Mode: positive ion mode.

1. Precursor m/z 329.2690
67.055; 9 C5H7+
69.070; 10 C5H9+
71.086; 13 C5H11+
81.070; 18 C6H9+
83.086; 15 C6H11+
90.977; 29
93.070; 20 C7H9+
95.086; 32 C7H11+
97.101; 11 C7H13+
98.984; 14
107.086; 10 C8H11+
109.101; 13 C8H13+
121.101; 27 C9H13+
123.117; 9 C9H15+
219.211; 13 C16H27+ (loss of C3H10O4)
277.217; 43 C18H29O2+ (loss of CH8O2)
295.227; 100 C18H31O3+ (loss of CH6O)
311.259; 15 C19H35O3+ (loss of H2O)
Interpretation: Probably MG 16:1, C19H36O4, as [M+H]+. (p = 0.85). tR 4.9 min.

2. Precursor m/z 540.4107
57.034; 100 C3H5O+
59.050; 30 C3H7O+
81.070; 7 C6H9+
97.065; 4 C6H9O+
99.081; 16 C6H11O+
101.096; 5 C6H13O+
104.107; 7
115.075; 17 C6H11O2+
117.091; 6 C6H13O2+
146.982; 5
157.122; 41 C9H17O2+
158.126; 4
Interpretation: Likely formula C27H54O9 ([M+NH4]+, ion C27H58NO9+). Likely class: Organooxygen compounds. (p = 0.89). tR 4.9 min.
Possible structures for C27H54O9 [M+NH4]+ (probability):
  C=CCOCC(C)OCC(C)OCC(C)OCC(C)OCC(C)OCC(C)OCC(C)OCC(C)O (in silico), p=0.19
  C=CCOC(C)COC(C)COC(C)COC(C)COC(C)COC(C)COC(C)COC(C)CO (in silico), p=0.03
  not listed, p=0.78

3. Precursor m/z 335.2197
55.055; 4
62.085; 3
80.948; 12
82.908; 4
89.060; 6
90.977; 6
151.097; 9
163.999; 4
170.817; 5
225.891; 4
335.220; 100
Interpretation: The ion is C18H32NaO4+. Another ion of the same compound would help confirm this. tR 4.3 min.

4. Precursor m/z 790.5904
57.034; 7 C3H5O+
59.050; 100 C3H7O+
115.076; 5 C6H11O2+
117.091; 30 C6H13O2+
175.133; 9 C9H19O3+
184.074; 21 C9H12O4+•
Interpretation: Likely CC(O)COC(C)COC(C)COC(C)COC(C)COC(C)COC(C)COC(C)COC(C)COC(C)COC(C)COC(C)COC(C)CO (C39H80O14, [M+NH4]+). Likely class: Organooxygen compounds. (p = 0.74). tR 5.0 min.
Possible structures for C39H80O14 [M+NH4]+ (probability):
  CC(O)COC(C)COC(C)COC(C)COC(C)COC(C)COC(C)COC(C)COC(C)COC(C)COC(C)COC(C)COC(C)CO, p=0.74
  not listed, p=0.26

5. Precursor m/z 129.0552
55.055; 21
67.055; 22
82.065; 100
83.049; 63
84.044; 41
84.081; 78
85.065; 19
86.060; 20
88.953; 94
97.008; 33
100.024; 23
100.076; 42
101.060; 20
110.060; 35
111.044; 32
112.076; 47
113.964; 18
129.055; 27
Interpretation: Precursor loses H2O to 111.044, CO to 101.060, CH2O2 to 83.049, C2H2O3 to 55.055. Low-mass fragments fit 111.044 C6H7O2+, 101.060 C5H9O2+, 85.065 C5H9O+, 84.044 C4H6NO+, 83.049 C5H7O+, 67.055 C5H7+. Possible markers: 84.044 (glutamate or glutamine fragment). tR 2.3 min.

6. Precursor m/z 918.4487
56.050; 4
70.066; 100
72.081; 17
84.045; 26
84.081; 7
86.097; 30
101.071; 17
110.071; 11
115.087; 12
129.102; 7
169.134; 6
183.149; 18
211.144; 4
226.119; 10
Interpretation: Low-mass fragments fit 169.134 C9H17N2O+, 129.102 C6H13N2O+, 115.087 C5H11N2O+, 110.071 C5H8N3+, 101.071 C4H9N2O+, 86.097 C5H12N+, 84.081 C5H10N+, 84.045 C4H6NO+, 72.081 C4H10N+, 70.066 C4H8N+. Possible markers: 86.097 (leucine or isoleucine immonium), 84.045 (glutamate or glutamine fragment), 70.066 (proline immonium). tR 4.1 min.

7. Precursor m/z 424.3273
57.034; 100 C3H5O+
59.050; 28 C3H7O+
81.070; 6 C6H9+
90.977; 6
99.081; 18 C6H11O+
101.096; 5 C6H13O+
115.075; 15 C6H11O2+
117.091; 5 C6H13O2+
157.122; 38 C9H17O2+
Interpretation: Tentatively C=CCOCC(C)OCC(C)OCC(C)OCC(C)OCC(C)OCC(C)O (C21H42O7, [M+NH4]+). Likely class: Organooxygen compounds. (p = 0.61). tR 4.3 min.
Possible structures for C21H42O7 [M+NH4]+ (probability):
  C=CCOCC(C)OCC(C)OCC(C)OCC(C)OCC(C)OCC(C)O, p=0.61
  C=CCOC(C)COC(C)COC(C)COC(C)COC(C)COC(C)CO (in silico), p=0.03
  not listed, p=0.36

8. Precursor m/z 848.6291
57.034; 12 C3H5O+
59.050; 100 C3H7O+
99.081; 6 C6H11O+
115.075; 10 C6H11O2+
117.091; 33 C6H13O2+
158.186; 4
162.089; 5
164.087; 5
175.133; 11 C9H19O3+
272.845; 5
336.684; 5
372.825; 5
398.269; 6 C25H36NO3+
416.744; 5
446.404; 5
499.214; 6
Interpretation: Likely CC(O)COC(C)COC(C)COC(C)COC(C)COC(C)COC(C)COC(C)COC(C)COC(C)COC(C)COC(C)COC(C)COC(C)CO (C42H86O15, [M+NH4]+). Likely class: Organooxygen compounds. (p = 0.78). tR 5.2 min.
Possible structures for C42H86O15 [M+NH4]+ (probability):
  CC(O)COC(C)COC(C)COC(C)COC(C)COC(C)COC(C)COC(C)COC(C)COC(C)COC(C)COC(C)COC(C)COC(C)CO, p=0.78
  not listed, p=0.22

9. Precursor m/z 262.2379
50.001; 5
80.948; 10
83.086; 5 C6H11+ (loss of C8H21NO3)
102.906; 6
132.091; 5
136.886; 6
200.201; 56 C12H26NO+ (piece *CCN(CCO)CCCCCCCC)
229.144; 7
262.238; 100 precursor
Interpretation: Likely 2-[2-(2-hydroxyethoxy)ethyl-octylamino]ethanol, CCCCCCCCN(CCO)CCOCCO (C14H31NO3, [M+H]+). Likely class: Organonitrogen compounds. A better scan would help confirm this. (p = 0.70). tR 3.0 min.
Possible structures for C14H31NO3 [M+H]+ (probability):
  2-[2-(2-hydroxyethoxy)ethyl-octylamino]ethanol, CCCCCCCCN(CCO)CCOCCO, p=0.70
  not listed, p=0.30

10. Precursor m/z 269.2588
57.070; 24 C4H9+
61.040; 12
69.070; 25 C5H9+
73.040; 65 C2H5N2O+ (loss of C14H28)
80.948; 21
81.070; 16 C6H9+ (loss of C10H24N2O)
83.086; 32 C6H11+ (loss of C10H22N2O)
88.076; 20 C4H10NO+ (loss of C12H23N)
95.086; 10 C7H11+ (loss of C9H22N2O)
97.065; 13 C6H9O+ (loss of C10H24N2)
97.101; 19 C7H13+ (loss of C9H20N2O)
119.086; 19 C9H11+ (loss of C7H22N2O)
132.987; 12
135.117; 13 C10H15+ (loss of C6H18N2O)
156.864; 10
251.201; 11
269.259; 100 precursor
Interpretation: Best ion formula, uncertain: C16H33N2O+. (p = 0.55). tR 4.5 min.

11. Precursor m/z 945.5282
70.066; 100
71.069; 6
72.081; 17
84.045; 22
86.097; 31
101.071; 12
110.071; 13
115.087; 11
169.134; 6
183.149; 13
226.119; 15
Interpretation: Low-mass fragments fit 169.134 C9H17N2O+, 115.087 C5H11N2O+, 110.071 C5H8N3+, 101.071 C4H9N2O+, 86.097 C5H12N+, 84.045 C4H6NO+, 72.081 C4H10N+, 70.066 C4H8N+. Possible markers: 86.097 (leucine or isoleucine immonium), 84.045 (glutamate or glutamine fragment), 70.066 (proline immonium). tR 3.8 min.

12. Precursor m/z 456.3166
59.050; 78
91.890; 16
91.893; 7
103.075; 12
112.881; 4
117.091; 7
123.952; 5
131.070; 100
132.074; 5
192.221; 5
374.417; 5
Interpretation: Formula candidates: C21H46NO9+ (score 0.55, explains 50%). Top candidate: [M+NH4]+ of C21H42O9. Assuming C21H46NO9+: assigned ions: 131.070 C6H11O3+, 117.091 C6H13O2+, 103.075 C5H11O2+, 59.050 C3H7O+. tR 3.6 min.

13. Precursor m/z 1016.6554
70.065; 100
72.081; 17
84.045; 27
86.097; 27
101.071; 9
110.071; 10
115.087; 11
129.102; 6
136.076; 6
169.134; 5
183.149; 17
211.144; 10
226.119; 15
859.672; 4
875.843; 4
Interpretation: Low-mass fragments fit 169.134 C9H17N2O+, 136.076 C8H10NO+, 129.102 C6H13N2O+, 115.087 C5H11N2O+, 110.071 C5H8N3+, 101.071 C4H9N2O+, 86.097 C5H12N+, 84.045 C4H6NO+, 72.081 C4H10N+, 70.065 C4H8N+. Possible markers: 86.097 (leucine or isoleucine immonium), 84.045 (glutamate or glutamine fragment), 70.065 (proline immonium). tR 4.1 min.

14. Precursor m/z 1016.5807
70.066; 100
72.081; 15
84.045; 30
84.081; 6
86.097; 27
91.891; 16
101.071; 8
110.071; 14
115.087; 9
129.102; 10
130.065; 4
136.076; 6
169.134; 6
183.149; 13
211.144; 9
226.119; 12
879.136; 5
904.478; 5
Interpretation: Low-mass fragments fit 136.076 C8H10NO+, 129.102 C6H13N2O+, 115.087 C5H11N2O+, 110.071 C5H8N3+, 101.071 C4H9N2O+, 86.097 C5H12N+, 84.081 C5H10N+, 84.045 C4H6NO+, 72.081 C4H10N+, 70.066 C4H8N+. Possible markers: 86.097 (leucine or isoleucine immonium), 84.045 (glutamate or glutamine fragment), 70.066 (proline immonium). tR 4.0 min.

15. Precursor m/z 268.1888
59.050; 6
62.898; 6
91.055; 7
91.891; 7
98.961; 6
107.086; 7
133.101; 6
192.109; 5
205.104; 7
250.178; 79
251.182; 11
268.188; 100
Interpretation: Precursor loses H2O to 250.178. Low-mass fragments fit 107.086 C8H11+, 59.050 C3H7O+. tR 3.9 min.

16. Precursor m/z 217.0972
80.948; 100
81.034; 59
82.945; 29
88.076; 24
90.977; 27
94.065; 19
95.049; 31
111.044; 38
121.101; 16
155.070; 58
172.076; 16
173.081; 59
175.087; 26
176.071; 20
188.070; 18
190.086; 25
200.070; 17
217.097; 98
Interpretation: Precursor loses NH3 to 200.070, HCN to 190.086, C2H2O to 175.087, CH3NO to 172.076. Low-mass fragments fit 121.101 C9H13+, 111.044 C6H7O2+, 95.049 C6H7O+, 94.065 C6H8N+, 81.034 C5H5O+. tR 3.3 min.

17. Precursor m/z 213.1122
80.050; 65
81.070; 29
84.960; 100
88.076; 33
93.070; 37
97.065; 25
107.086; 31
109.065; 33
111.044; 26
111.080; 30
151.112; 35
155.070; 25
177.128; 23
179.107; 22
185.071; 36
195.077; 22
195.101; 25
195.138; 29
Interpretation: The ion is C11H17O4+. tR 1.5 min.

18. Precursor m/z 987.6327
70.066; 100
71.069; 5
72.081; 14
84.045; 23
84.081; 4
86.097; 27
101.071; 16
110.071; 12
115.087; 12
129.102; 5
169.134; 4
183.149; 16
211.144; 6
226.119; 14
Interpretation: Low-mass fragments fit 115.087 C5H11N2O+, 110.071 C5H8N3+, 101.071 C4H9N2O+, 86.097 C5H12N+, 84.045 C4H6NO+, 72.081 C4H10N+, 70.066 C4H8N+. Possible markers: 86.097 (leucine or isoleucine immonium), 84.045 (glutamate or glutamine fragment), 70.066 (proline immonium). tR 4.1 min.

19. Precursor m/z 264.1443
58.063; 6
59.050; 100 C3H7O+
79.031; 6
91.891; 15
109.102; 7 C8H13+ (loss of C3H9NO6)
128.953; 18
131.070; 44 C6H11O3+ (loss of C5H11NO3)
136.145; 7
147.131; 6
153.124; 6
156.049; 7
203.208; 6
205.104; 8
Interpretation: Best ion formula, uncertain: C11H22NO6+. (p = 0.78). tR 2.6 min.

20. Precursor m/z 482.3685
57.034; 100 C3H5O+
59.050; 33 C3H7O+
81.070; 6 C6H9+
97.065; 6 C6H9O+
99.080; 16 C6H11O+
115.075; 14 C6H11O2+
117.091; 4 C6H13O2+
157.122; 39 C9H17O2+
158.126; 5
Interpretation: Likely formula C24H48O8 ([M+NH4]+, ion C24H52NO8+). Likely class: Organooxygen compounds. (p = 0.86). tR 4.6 min.
Possible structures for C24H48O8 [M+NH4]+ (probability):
  C=CCOCC(C)OCC(C)OCC(C)OCC(C)OCC(C)OCC(C)OCC(C)O (in silico), p=0.22
  not listed, p=0.78

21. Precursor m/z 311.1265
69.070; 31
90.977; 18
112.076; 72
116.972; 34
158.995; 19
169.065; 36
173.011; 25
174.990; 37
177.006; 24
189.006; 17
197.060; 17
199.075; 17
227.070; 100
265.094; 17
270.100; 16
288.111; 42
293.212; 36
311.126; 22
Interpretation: Low-mass fragments fit 112.076 C6H10NO+, 69.070 C5H9+. tR 4.9 min.

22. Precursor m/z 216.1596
69.070; 13 C5H9+ (loss of C6H13NO3)
80.050; 14 C5H6N+ (loss of C6H16O3)
80.948; 62
81.034; 80 C5H5O+ (loss of C6H17NO2)
97.065; 18 C6H9O+ (loss of C5H13NO2)
107.086; 13 C8H11+ (loss of C3H11NO3)
111.044; 29 C6H7O2+ (loss of C5H15NO)
121.101; 13 C9H13+ (loss of C2H9NO3)
135.117; 39 C10H15+ (loss of CH7NO3)
152.143; 31 C10H18N+ (loss of CH2O2 + H2O)
153.128; 23 C10H17O+ (loss of CH5NO2)
155.070; 37
173.081; 31
175.087; 13
180.139; 18 C11H18NO+ (loss of 2 H2O)
188.070; 18
198.149; 100 C11H20NO2+ (loss of H2O)
199.152; 21
Interpretation: Likely formula C11H21NO3 ([M+H]+, ion C11H22NO3+). (p = 0.90). tR 3.1 min.

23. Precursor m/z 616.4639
57.034; 10 C3H5O+
59.050; 100 C3H7O+
89.060; 6 C4H9O2+ (piece *COC(C)CO)
115.075; 5 C6H11O2+
117.091; 22 C6H13O2+
175.133; 9 C9H19O3+
Interpretation: Likely PPG (10), CC(O)COC(C)COC(C)COC(C)COC(C)COC(C)COC(C)COC(C)COC(C)COC(C)CO (C30H62O11, [M+NH4]+). Likely class: Organooxygen compounds. (p = 0.80). tR 4.2 min.
Possible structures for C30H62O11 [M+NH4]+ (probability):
  PPG (10), CC(O)COC(C)COC(C)COC(C)COC(C)COC(C)COC(C)COC(C)COC(C)COC(C)CO, p=0.80
  CC(O)COC(C)COC(C)COC(C)COC(C)COCC(C)OCC(C)OCC(C)OCC(C)OCC(C)O, p=0.06
  not listed, p=0.14

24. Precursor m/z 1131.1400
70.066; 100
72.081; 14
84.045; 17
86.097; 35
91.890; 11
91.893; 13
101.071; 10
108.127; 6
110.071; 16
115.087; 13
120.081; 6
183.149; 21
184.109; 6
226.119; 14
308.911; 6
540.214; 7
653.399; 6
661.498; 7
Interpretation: Low-mass fragments fit 120.081 C8H10N+, 115.087 C5H11N2O+, 110.071 C5H8N3+, 101.071 C4H9N2O+, 86.097 C5H12N+, 84.045 C4H6NO+, 72.081 C4H10N+, 70.066 C4H8N+. Possible markers: 110.071 (histidine immonium), 86.097 (leucine or isoleucine immonium), 84.045 (glutamate or glutamine fragment). tR 4.0 min.

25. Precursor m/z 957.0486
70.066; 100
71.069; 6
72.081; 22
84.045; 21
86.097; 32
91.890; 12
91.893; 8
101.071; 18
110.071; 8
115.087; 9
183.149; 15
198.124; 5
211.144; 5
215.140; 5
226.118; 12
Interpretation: Low-mass fragments fit 115.087 C5H11N2O+, 110.071 C5H8N3+, 101.071 C4H9N2O+, 86.097 C5H12N+, 84.045 C4H6NO+, 72.081 C4H10N+, 70.066 C4H8N+. Possible markers: 86.097 (leucine or isoleucine immonium), 84.045 (glutamate or glutamine fragment), 70.066 (proline immonium). tR 3.7 min.

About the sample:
Source: Homo sapiens
Mass spectrometer: Q Exactive
This injection: material: human milk
Keywords: Human milk, Breastmilk
